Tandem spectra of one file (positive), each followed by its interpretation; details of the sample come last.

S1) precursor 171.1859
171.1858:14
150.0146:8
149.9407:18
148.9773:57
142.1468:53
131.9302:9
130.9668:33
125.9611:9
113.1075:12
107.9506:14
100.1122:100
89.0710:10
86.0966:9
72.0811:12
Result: C10H23N2+; most likely C10H22N2 as [M+H]+. No structure assigned. RT = 1.3 min.
Chance of each structure for C10H22N2 [M+H]+: N,N,N',N'-tetraethylethene-1,2-diamine, CCN(C=CN(CC)CC)CC (0.17); none of these (0.83)
Assigned peaks: 72.0811 C4H10N+ (C6H13N lost); 86.0966 C5H12N+ (C5H11N lost); 100.1122 C6H14N+ (C4H9N lost); 113.1075 C6H13N2+ (C4H10 lost); 171.1858 C10H23N2+ precursor

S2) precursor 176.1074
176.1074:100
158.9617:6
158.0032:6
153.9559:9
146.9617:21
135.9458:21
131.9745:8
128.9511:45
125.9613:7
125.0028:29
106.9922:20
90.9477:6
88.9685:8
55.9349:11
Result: Ion formula C11H14NO+; adduct and structure open. A better scan would help confirm this. Much of the strong signal is not assigned to this ion. RT = 1.1 min

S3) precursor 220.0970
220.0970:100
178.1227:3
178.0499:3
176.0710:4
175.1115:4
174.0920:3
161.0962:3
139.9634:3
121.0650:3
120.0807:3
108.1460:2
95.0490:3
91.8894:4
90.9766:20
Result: Tentative composition C12H14NO3+. RT = 0.9 min

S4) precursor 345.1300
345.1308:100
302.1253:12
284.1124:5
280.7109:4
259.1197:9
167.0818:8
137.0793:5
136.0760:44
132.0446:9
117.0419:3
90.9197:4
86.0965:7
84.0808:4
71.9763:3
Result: Tentative composition C14H21N2O8+. This ion alone may not settle the call. RT = 1.1 min.
Assigned peaks: 84.0808 C5H10N+; 86.0965 C5H12N+; 132.0446 C8H6NO+; 136.0760 C8H10NO+; 167.0818 C8H11N2O2+; 345.1308 C14H21N2O8+ precursor

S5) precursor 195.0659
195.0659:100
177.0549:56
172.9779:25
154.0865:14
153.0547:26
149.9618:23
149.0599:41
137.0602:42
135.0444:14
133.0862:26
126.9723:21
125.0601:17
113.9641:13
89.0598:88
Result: C10H11O4+; most likely C10H10O4 as [M+H]+. No structure assigned. RT = 1.1 min

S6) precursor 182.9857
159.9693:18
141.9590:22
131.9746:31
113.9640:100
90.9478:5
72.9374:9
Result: Likely inorganic or metal-containing ion. RT = 1.3 min

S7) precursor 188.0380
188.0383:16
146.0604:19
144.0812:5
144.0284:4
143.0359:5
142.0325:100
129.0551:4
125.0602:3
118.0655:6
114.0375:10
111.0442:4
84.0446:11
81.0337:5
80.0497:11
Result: [M+H]+ of C7H9NO3S; best candidate, uncertain: O=C(O)C1CSC2CCC(=O)N21. RT = 1.1 min.
Chance of each structure for C7H9NO3S [M+H]+: O=C(O)C1CSC2CCC(=O)N21 (0.57); none of these (0.43)
Assigned peaks: 80.0497 C5H6N+; 81.0337 C5H5O+; 84.0446 C4H6NO+; 111.0442 C6H7O2+ (CH3NOS lost); 114.0375 C5H8NS+ (C2H2O3 lost); 142.0325 C6H8NOS+ (CH2O2 lost); 188.0383 C7H10NO3S+ precursor

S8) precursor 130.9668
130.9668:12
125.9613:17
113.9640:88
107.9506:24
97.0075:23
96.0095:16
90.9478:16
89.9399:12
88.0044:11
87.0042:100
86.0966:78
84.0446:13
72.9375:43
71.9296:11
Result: Probably not a sample metabolite as such: iron adduct ion, FeC2H5NO2+. A better scan would help confirm this. RT = 1.2 min

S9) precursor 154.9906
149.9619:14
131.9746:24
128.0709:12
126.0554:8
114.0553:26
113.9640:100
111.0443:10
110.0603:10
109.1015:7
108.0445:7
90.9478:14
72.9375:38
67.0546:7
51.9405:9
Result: Probably not a sample metabolite as such: iron adduct ion, FeC4H7N2O+. RT = 1.3 min

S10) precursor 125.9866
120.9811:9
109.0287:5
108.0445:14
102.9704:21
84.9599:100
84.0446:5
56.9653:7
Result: Probably not a sample metabolite as such: calcium adduct ion, CaC3H4NO2+. RT = 1.1 min

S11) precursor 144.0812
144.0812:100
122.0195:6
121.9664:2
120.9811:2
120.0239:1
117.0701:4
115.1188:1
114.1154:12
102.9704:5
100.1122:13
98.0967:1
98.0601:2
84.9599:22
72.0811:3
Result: Tentative composition C10H10N+. The call may need more than this one scan. RT = 1.3 min

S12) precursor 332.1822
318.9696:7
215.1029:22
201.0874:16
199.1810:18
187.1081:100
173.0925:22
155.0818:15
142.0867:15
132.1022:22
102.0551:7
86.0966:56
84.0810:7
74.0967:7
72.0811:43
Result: Tentatively Asp-Val-Val, CC(C)C(NC(=O)C(NC(=O)C(N)CC(=O)O)C(C)C)C(=O)O or a related isomer (C14H25N3O6, [M+H]+). Likely class: Polypeptides. RT = 1.0 min.
Chance of each structure for C14H25N3O6 [M+H]+: Asp-Val-Val, CC(C)C(NC(=O)C(NC(=O)C(N)CC(=O)O)C(C)C)C(=O)O (0.59); none of these (0.41)
Assigned peaks: 72.0811 C4H10N+; 74.0967 C4H12N+; 84.0810 C5H10N+; 86.0966 C5H12N+; 102.0551 C4H8NO2+; 132.1022 C6H14NO2+; 142.0867 C7H12NO2+; 155.0818 C7H11N2O2+; 173.0925 C7H13N2O3+; 187.1081 C8H15N2O3+; 199.1810 C11H23N2O+; 201.0874 C8H13N2O4+; 215.1029 C9H15N2O4+

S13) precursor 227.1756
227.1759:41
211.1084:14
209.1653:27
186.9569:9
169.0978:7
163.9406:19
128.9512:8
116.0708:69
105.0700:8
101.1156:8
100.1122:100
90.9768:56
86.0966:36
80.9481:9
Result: Tentative composition C12H23N2O2+. RT = 1.3 min.
Chance of each structure for C12H22N2O2 [M+H]+: 1,8-diazacyclotetradecane-2,7-dione, O=C1CCCCC(=O)NCCCCCCN1 (0.23); none of these (0.77)
Assigned peaks: 86.0966 C5H12N+; 100.1122 C6H14N+; 105.0700 C8H9+; 116.0708 C5H10NO2+; 169.0978 C8H13N2O2+ (C4H10 lost); 209.1653 C12H21N2O+ (H2O lost); 227.1759 C12H23N2O2+ precursor

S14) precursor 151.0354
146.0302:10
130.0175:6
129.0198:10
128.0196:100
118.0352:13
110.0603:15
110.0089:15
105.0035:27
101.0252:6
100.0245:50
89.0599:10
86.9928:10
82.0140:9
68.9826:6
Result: Probably not a sample metabolite as such: magnesium adduct ion, MgC5H7N2O2+. RT = 1.1 min

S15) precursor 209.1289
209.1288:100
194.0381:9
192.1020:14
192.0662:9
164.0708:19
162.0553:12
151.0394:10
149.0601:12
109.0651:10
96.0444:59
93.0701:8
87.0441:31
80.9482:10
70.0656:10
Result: C11H17N2O2+; most likely C11H13NO2 as [M+NH4]+. No structure assigned. RT = 0.9 min.
Assigned peaks: 70.0656 C4H8N+; 87.0441 C4H7O2+; 93.0701 C7H9+; 96.0444 C5H6NO+; 109.0651 C7H9O+; 149.0601 C9H9O2+ (C2H8N2 lost); 164.0708 C9H10NO2+ (C2H7N lost); 192.1020 C11H14NO2+ (NH3 lost); 209.1288 C11H17N2O2+ precursor

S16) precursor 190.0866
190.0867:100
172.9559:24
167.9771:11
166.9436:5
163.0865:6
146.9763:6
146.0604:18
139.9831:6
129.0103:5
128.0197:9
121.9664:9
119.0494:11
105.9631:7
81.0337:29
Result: C11H12NO2+; most likely C11H11NO2 as [M+H]+. No structure assigned. RT = 0.9 min

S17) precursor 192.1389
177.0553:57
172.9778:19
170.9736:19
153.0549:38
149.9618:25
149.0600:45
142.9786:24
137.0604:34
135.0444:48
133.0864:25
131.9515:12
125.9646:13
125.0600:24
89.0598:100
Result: Ion formula C12H18NO+; adduct and structure open. A better scan would help confirm this. Much of the strong signal is not assigned to this ion. RT = 1.1 min

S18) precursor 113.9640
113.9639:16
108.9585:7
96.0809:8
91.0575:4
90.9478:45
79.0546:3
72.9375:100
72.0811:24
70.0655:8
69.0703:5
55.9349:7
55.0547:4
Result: Probably not a sample metabolite as such: iron adduct ion, FeC2H4NO+. RT = 1.2 min

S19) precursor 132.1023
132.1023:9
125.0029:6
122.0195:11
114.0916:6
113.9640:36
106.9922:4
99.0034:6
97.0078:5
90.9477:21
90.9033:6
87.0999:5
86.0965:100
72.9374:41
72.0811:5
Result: C6H14NO2+; most likely C6H13NO2 as [M+H]+. No structure assigned. RT = 0.9 min

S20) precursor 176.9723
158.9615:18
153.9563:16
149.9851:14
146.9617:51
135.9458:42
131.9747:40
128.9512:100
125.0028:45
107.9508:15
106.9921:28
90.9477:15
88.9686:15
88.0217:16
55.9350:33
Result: Likely inorganic or metal-containing ion. RT = 1.2 min

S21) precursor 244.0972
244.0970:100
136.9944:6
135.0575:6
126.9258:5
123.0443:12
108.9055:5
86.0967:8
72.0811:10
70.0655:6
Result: Tentative composition C14H14NO3+. RT = 0.9 min

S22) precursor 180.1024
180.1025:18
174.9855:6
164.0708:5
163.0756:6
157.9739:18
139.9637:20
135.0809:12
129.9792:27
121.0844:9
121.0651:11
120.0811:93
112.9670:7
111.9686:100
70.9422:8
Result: Methyl l-phenylalaninate, COC(=O)C(N)Cc1ccccc1; C10H13NO2, [M+H]+. No standard was run. Much of the strong signal is not assigned to this ion. RT = 1.4 min

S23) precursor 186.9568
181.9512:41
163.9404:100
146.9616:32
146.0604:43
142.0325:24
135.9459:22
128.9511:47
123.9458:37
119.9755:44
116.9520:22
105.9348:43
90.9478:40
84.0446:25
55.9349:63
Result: Likely inorganic or metal-containing ion. RT = 1.2 min

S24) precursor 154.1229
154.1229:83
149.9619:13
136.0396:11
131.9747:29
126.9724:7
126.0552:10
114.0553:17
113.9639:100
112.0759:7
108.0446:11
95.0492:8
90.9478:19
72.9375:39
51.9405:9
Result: Tentative composition C9H16NO+. A better scan would help confirm this. Much of the strong signal is not assigned to this ion. RT = 1.1 min

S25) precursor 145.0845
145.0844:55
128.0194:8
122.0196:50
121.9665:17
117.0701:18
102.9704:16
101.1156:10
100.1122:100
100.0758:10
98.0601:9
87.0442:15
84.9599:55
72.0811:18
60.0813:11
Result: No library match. No formula scored well. Low-mass fragments fit 100.0758 C5H10NO+, 98.0601 C5H8NO+, 87.0442 C4H7O2+, 72.0811 C4H10N+. RT = 1.3 min

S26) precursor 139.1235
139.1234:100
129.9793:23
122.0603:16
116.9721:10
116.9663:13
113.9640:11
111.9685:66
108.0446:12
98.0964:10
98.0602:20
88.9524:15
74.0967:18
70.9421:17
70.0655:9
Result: Ion formula C8H15N2+; adduct and structure open. A better scan would help confirm this. Much of the strong signal is not assigned to this ion. RT = 1.1 min

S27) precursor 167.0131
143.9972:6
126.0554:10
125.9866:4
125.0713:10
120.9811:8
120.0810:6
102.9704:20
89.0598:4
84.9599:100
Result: Probably not a sample metabolite as such: calcium adduct ion, CaC5H7N2O2+. RT = 1.3 min

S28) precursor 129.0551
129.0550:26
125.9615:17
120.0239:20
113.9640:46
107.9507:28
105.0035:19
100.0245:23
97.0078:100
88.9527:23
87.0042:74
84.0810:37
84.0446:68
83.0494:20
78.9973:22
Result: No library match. No formula scored well. Mass differences fit CH2O2 to 83.0494. Low-mass fragments fit 84.0446 C4H6NO+, 83.0494 C5H7O+. RT = 1.2 min

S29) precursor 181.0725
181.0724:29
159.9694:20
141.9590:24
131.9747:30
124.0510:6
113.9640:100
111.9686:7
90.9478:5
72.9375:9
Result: Ion formula C7H9N4O2+; adduct and structure open. Much of the strong signal is not assigned to this ion. RT = 1.0 min

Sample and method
Source: Homo sapiens
Acquired on: Q Exactive
Preparation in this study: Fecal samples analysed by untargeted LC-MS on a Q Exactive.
Material: feces
Clinical group: inflammatory bowel disease
Data set: IBD Stool Samples Metabolomics
